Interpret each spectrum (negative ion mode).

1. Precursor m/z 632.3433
281.162 = 28 [C13H21N4O3-]
299.173 = 39 [C13H23N4O4-]
552.340 = 54 [C27H46N5O7-]
566.355 = 37 [C28H48N5O7-]
596.367 = 58 [C29H50N5O8-]
632.343 = 100 [C29H51ClN5O8- (precursor)]
Result: Likely formula C29H51N5O8 ([M+Cl]-, ion C29H51ClN5O8-). A better scan would help confirm this. Estimated probability 0.91.

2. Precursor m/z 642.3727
168.114 = 73 [C8H14N3O-]
299.173 = 68 [C13H23N4O4-]
375.171 = 67
552.341 = 100 [C27H46N5O7-]
Result: Ion formula probably C30H52N5O10-. Estimated probability 0.70.

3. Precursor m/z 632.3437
73.041 = 10 [C2H5N2O-]
88.040 = 19 [C3H6NO2-]
112.040 = 9 [C5H6NO2-]
129.067 = 19 [C5H9N2O2-]
151.088 = 32 [C8H11N2O-]
168.114 = 59 [C8H14N3O-]
186.125 = 13 [C8H16N3O2-]
225.136 = 20 [C10H17N4O2-]
281.162 = 17 [C13H21N4O3-]
299.173 = 44 [C13H23N4O4-]
368.193 = 11 [C16H26N5O5-]
427.293 = 18 [C21H39N4O5-]
552.341 = 100
596.367 = 21 [C29H50N5O8-]
Result: Likely formula C29H51N5O8 ([M+Cl]-, ion C29H51ClN5O8-). Estimated probability 0.90.
